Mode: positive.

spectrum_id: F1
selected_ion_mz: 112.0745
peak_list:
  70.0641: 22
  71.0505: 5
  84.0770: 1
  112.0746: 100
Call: Likely formula C6H9NO ([M+H]+, ion C6H10NO+). (p = 0.86).
Fragment ions: m/z 70.0641 C4H8N+ loss of C2H2O; m/z 112.0746 precursor
Ranked candidates for C6H9NO [M+H]+: Cc1nc(C)c(C)o1: 0.10; not listed: 0.90

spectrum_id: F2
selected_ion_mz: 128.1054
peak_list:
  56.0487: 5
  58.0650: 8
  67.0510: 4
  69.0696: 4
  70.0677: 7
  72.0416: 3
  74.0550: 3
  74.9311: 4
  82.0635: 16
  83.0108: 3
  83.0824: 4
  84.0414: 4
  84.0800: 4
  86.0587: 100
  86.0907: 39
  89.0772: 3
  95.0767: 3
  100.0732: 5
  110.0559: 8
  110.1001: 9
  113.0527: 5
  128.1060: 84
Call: Mass differences fit C3H6 to 86.0587, C2H6O to 82.0635. Low-mass fragments fit 86.0587 C4H8NO+, 82.0635 C5H8N+, 58.0650 C3H8N+. Formula: undetermined. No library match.

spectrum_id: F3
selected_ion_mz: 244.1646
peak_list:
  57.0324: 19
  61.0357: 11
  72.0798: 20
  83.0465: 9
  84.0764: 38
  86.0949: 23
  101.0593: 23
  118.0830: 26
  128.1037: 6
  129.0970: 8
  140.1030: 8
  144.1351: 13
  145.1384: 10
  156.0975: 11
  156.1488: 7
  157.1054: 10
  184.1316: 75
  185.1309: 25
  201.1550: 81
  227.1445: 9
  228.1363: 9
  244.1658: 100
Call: Low-mass fragments fit 101.0593 C5H9O2+, 86.0949 C5H12N+, 72.0798 C4H10N+, 57.0324 C3H5O+. Often a marker: 86.0949 (leucine or isoleucine immonium); isomers are possible. Formula: undetermined. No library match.

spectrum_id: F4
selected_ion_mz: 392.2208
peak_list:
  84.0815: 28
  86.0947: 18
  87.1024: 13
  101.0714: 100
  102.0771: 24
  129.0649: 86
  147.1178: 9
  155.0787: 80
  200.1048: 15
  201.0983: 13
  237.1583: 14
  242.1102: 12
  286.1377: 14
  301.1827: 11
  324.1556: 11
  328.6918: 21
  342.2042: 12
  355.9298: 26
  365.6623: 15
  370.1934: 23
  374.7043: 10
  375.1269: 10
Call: Mass differences fit C5H8 to 324.1556. Low-mass fragments fit 86.0947 C5H12N+. Often a marker: 86.0947 (leucine or isoleucine immonium); isomers are possible. Formula: undetermined. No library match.

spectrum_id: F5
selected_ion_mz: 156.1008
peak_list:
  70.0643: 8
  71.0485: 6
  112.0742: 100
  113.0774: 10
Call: Likely formula C8H13NO2 ([M+H]+, ion C8H14NO2+). (p = 0.89).
Fragment ions: m/z 70.0643 C4H8N+ loss of C4H6O2; m/z 71.0485 C4H7O+ loss of C4H7NO; m/z 112.0742 C6H10NO+ loss of C2H4O

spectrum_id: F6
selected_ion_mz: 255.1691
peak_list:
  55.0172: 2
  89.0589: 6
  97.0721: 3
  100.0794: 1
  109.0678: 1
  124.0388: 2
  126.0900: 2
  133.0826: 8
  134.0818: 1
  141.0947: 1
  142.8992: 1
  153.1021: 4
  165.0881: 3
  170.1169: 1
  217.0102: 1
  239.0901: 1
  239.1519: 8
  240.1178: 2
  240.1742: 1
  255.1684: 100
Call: Low-mass fragments fit 124.0388 C6H6NO2+, 89.0589 C4H9O2+, 55.0172 C3H3O+. Often a marker: 89.0589 (polyethylene glycol unit); isomers are possible. Formula: undetermined. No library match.

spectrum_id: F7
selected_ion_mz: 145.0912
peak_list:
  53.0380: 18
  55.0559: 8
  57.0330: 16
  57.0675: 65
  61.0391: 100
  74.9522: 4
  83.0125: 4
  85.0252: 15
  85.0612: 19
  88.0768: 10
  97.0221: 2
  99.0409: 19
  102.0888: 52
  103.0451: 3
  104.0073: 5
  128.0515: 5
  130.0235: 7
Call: Formula: undetermined. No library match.

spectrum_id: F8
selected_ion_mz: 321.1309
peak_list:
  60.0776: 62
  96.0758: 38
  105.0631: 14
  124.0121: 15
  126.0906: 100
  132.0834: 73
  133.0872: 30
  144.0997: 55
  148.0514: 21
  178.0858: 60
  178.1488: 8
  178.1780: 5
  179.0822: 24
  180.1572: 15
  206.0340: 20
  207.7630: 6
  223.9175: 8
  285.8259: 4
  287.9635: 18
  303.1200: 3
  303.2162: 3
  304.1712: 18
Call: Best ion formula, uncertain: C12H26KO7+. Another ion of the same compound would help confirm this. Much of the strong signal is not assigned to this ion.

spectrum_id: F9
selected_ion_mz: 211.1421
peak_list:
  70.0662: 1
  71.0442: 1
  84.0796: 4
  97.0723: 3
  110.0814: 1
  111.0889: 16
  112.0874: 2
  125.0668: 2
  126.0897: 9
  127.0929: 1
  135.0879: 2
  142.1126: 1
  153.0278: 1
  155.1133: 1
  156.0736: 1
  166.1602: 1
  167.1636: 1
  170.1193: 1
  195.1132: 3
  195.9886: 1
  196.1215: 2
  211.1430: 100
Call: Low-mass fragments fit 84.0796 C5H10N+. Often a marker: 84.0796 (lysine or pipecolate immonium); isomers are possible. Formula: undetermined. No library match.

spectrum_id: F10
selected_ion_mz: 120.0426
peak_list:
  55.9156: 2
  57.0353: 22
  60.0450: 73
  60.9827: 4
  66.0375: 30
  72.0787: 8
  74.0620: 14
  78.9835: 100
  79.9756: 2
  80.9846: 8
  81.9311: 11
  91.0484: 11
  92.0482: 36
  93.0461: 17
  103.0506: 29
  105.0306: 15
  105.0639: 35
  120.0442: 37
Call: Mass differences fit CO to 92.0482. Low-mass fragments fit 92.0482 C6H6N+. Formula: undetermined. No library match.

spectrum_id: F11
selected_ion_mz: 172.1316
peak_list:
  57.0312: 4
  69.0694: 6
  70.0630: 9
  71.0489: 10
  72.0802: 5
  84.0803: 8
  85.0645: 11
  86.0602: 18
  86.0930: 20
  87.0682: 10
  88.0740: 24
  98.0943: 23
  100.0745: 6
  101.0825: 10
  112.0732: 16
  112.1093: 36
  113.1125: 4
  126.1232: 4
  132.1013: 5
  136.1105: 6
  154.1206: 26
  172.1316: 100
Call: Likely formula C9H17NO2 ([M+H]+, ion C9H18NO2+). (p = 0.83).
Fragment ions: m/z 69.0694 C5H9+; m/z 71.0489 C4H7O+; m/z 72.0802 C4H10N+; m/z 84.0803 C5H10N+ loss of C4H8O2; m/z 85.0645 C5H9O+ loss of C4H9NO; m/z 88.0740 C4H10NO+ loss of C5H8O; m/z 98.0943 C6H12N+ loss of C3H6O2; m/z 100.0745 C5H10NO+ loss of C4H8O; m/z 132.1013 C6H14NO2+ loss of C3H4; m/z 136.1105 C9H14N+ loss of 2 H2O; m/z 154.1206 C9H16NO+ loss of H2O; m/z 172.1316 precursor

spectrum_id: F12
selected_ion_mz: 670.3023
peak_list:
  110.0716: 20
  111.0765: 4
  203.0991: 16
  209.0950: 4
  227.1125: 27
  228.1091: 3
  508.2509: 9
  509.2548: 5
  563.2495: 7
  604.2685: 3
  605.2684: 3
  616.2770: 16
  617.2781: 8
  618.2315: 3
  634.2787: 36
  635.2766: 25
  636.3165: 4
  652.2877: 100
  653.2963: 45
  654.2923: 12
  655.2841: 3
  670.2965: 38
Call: Mass differences fit H2O to 652.2877, 2 H2O to 634.2787. Formula: undetermined. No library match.

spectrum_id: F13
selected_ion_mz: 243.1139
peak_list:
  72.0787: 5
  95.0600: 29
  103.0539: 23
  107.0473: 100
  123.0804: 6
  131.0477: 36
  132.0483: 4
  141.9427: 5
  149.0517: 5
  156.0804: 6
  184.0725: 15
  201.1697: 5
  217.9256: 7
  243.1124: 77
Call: Low-mass fragments fit 103.0539 C8H7+, 95.0600 C5H7N2+. Formula candidates: C12H20O3P+ (score 0.37, explains 52%). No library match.

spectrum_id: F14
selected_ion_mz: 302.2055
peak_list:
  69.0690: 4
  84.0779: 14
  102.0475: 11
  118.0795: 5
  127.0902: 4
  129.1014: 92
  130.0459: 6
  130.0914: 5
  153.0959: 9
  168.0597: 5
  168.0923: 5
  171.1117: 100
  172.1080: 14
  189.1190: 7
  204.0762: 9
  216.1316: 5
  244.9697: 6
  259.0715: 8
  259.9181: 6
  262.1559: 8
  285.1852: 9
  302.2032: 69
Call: Best ion formula, uncertain: C14H28N3O4+. Likely class: Carboxylic acids and derivatives. (p = 0.60).
Fragment ions: m/z 69.0690 C5H9+; m/z 129.1014 C6H13N2O+; m/z 171.1117 C8H15N2O2+; m/z 216.1316 C9H18N3O3+ loss of C5H10O; m/z 302.2032 precursor

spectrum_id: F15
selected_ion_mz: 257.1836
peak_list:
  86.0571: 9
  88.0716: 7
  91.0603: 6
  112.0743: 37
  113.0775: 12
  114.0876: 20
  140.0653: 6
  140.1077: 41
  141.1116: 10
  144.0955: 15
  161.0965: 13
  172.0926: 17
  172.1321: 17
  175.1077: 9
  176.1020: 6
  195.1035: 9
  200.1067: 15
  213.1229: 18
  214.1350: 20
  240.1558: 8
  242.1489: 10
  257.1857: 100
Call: Mass differences fit NH3 to 240.1558. Low-mass fragments fit 172.1321 C9H18NO2+. Formula: undetermined. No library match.
